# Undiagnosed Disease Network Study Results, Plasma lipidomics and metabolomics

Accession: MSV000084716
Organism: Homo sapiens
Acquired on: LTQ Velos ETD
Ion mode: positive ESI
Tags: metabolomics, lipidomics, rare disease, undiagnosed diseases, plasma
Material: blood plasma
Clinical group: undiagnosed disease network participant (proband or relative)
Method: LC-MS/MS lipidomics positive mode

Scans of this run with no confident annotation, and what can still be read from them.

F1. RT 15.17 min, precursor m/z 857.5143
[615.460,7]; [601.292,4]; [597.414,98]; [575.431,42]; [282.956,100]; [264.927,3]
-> Composition C43H79NaO13P+; not identified further. Class: Glycerophospholipids. This scan alone may not settle the call. Confidence 0.93.
Assigned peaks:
m/z 575.431 C35H59O6+

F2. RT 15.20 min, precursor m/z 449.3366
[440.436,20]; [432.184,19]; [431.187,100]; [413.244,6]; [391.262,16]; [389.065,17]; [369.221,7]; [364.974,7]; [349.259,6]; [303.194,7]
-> Ion formula probably C26H45N2O4+. This scan alone may not settle the call. Some main peaks are unassigned, so the spectrum may be mixed.

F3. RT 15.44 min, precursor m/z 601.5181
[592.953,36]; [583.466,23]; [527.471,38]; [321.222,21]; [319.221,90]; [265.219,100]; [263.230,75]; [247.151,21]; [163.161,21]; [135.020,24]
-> Ion formula probably C39H69O4+. This scan alone may not settle the call. Some main peaks are unassigned, so the spectrum may be mixed.

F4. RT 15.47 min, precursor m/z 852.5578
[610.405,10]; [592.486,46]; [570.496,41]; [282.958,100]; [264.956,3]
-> Ion formula probably C43H83NO13P+. This ion alone may not settle the call. Confidence 0.73.
Assigned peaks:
m/z 592.486 C36H67NO3P+

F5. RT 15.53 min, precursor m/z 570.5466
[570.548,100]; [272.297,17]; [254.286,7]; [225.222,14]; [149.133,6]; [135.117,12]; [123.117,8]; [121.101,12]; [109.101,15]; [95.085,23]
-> Low-mass fragments fit 149.133 C11H17+, 135.117 C10H15+, 123.117 C9H15+, 121.101 C9H13+, 109.101 C8H13+, 95.085 C7H11+.

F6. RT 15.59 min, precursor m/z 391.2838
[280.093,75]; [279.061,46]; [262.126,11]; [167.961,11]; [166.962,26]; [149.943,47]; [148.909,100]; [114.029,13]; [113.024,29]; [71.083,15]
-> Ion formula probably C24H39O4+. This scan alone may not settle the call. Some main peaks are unassigned, so the spectrum may be mixed.

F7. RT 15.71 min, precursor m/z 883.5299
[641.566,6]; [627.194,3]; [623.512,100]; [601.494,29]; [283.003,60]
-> A weak lead: PI 38:6, C47H79O13P, [M+H]+. This scan alone may not settle the call. Confidence 0.57.
Assigned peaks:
m/z 601.494 C35H70O5P+
m/z 623.512 C34H71O9+

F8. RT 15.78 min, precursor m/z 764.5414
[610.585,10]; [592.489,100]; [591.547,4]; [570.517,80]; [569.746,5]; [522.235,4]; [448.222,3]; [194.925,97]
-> Ion formula probably C40H79NO10P+. This scan alone may not settle the call.

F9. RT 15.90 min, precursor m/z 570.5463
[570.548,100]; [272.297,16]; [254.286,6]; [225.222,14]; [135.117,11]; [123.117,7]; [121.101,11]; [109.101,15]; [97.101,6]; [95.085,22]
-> Low-mass fragments fit 135.117 C10H15+, 123.117 C9H15+, 121.101 C9H13+, 109.101 C8H13+, 97.101 C7H13+, 95.085 C7H11+.

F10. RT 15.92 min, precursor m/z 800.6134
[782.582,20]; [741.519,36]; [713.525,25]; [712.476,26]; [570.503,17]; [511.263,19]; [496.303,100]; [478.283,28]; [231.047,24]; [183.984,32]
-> Ion formula probably C45H87NO8P+. This scan alone may not settle the call. Some main peaks are unassigned, so the spectrum may be mixed.

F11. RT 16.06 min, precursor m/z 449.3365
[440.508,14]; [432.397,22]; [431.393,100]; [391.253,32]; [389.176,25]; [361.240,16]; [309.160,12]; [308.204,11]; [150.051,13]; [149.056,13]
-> Ion formula probably C26H45N2O4+. This scan alone may not settle the call. Some main peaks are unassigned, so the spectrum may be mixed.

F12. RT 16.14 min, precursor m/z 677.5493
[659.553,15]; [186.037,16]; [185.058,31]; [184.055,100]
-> Ion formula probably C37H76N2O6P+. The selected precursor is its M+2 isotope peak.

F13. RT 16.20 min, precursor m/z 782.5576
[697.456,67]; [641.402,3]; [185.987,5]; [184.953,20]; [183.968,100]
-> Ion formula probably C44H79NO8P+. The selected precursor is its M+2 isotope peak.

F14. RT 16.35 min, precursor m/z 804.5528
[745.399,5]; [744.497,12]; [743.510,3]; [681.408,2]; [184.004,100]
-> Ion formula probably C46H79NO8P+. This scan alone may not settle the call.

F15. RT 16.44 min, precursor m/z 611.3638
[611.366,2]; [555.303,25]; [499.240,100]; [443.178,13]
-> Ion formula probably C40H52O3P+. Class: Benzene and substituted derivatives. Confidence 0.66.
Possible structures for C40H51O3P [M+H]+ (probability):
CC(C)(C)c1ccc(OP(Oc2ccc(-c3ccccc3)cc2)Oc2ccc(C(C)(C)C)cc2C(C)(C)C)c(C(C)(C)C)c1 (in silico) (10%)
other (90%)
Assigned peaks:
m/z 443.178 C28H28O3P+
m/z 499.240 C32H36O3P+
m/z 555.303 C36H44O3P+ (C4H8 lost)
m/z 611.366 C40H52O3P+ precursor

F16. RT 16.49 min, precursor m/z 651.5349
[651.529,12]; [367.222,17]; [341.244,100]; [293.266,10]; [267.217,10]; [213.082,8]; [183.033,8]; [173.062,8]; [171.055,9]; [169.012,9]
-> Composition C43H71O4+; not identified further. This scan alone may not settle the call. Some main peaks are unassigned, so the spectrum may be mixed.

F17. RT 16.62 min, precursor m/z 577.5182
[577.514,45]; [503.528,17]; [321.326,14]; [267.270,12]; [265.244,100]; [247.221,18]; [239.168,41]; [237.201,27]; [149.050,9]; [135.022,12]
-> Composition C37H69O4+; not identified further. This scan alone may not settle the call. Some main peaks are unassigned, so the spectrum may be mixed.

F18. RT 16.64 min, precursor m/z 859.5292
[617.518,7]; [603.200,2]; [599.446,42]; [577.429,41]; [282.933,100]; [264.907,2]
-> Composition C43H81NaO13P+; not identified further. This scan alone may not settle the call. Some main peaks are unassigned, so the spectrum may be mixed.

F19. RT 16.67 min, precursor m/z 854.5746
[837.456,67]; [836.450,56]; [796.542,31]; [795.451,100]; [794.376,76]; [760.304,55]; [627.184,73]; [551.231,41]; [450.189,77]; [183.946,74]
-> Ion formula probably C43H85NO13P+. This ion alone may not settle the call. Some main peaks are unassigned, so the spectrum may be mixed.

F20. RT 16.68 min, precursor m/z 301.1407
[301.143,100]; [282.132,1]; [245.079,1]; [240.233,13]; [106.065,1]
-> Ion formula probably C16H22NaO4+.

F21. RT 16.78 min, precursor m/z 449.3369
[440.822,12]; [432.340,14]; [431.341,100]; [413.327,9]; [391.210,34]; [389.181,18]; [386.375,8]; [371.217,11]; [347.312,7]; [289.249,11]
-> Ion formula probably C26H45N2O4+. This scan alone may not settle the call. Some main peaks are unassigned, so the spectrum may be mixed.

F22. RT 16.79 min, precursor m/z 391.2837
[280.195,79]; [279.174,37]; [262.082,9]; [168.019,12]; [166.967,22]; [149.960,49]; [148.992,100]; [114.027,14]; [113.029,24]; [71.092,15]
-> Ion formula probably C24H39O4+. This scan alone may not settle the call. Some main peaks are unassigned, so the spectrum may be mixed.

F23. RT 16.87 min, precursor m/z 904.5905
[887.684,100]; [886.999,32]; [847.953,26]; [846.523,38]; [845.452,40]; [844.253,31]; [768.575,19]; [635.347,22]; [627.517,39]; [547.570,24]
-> Ion formula probably C47H87NO13P+. Some main peaks are unassigned, so the spectrum may be mixed.

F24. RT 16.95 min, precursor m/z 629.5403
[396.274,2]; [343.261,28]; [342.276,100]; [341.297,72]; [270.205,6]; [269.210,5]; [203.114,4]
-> Ion formula probably C41H71O4+.

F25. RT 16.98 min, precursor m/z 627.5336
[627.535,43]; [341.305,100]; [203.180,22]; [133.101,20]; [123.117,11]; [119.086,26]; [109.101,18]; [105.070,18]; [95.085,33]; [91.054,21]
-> Ion formula probably C41H71O4+.
Assigned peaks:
m/z 91.054 C7H7+
m/z 95.085 C7H11+
m/z 105.070 C8H9+
m/z 109.101 C8H13+
m/z 119.086 C9H11+
m/z 123.117 C9H15+
m/z 133.101 C10H13+
m/z 203.180 C15H23+
m/z 341.305 C21H41O3+
m/z 627.535 C41H71O4+ precursor

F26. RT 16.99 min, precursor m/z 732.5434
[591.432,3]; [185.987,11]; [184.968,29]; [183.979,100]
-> Ion formula probably C40H77NO8P+. The selected precursor is its M+2 isotope peak. Confidence 0.66.

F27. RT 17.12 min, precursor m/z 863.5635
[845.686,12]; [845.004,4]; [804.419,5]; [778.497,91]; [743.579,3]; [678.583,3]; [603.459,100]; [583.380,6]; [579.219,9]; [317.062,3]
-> Ion formula probably C45H84O13P+. This scan alone may not settle the call.

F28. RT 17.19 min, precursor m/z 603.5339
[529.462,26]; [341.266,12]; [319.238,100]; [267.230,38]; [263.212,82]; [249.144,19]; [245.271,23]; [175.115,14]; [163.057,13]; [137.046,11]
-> Ion formula probably C39H71O4+. This scan alone may not settle the call. Some main peaks are unassigned, so the spectrum may be mixed.

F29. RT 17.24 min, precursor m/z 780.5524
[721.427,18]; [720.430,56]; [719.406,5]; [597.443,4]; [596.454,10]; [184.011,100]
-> Ion formula probably C44H79NO8P+.

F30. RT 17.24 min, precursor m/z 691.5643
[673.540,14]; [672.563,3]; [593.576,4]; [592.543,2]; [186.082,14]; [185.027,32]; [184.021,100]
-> Reads as inorganic or metal-containing ion. This scan alone may not settle the call. Confidence 0.78.
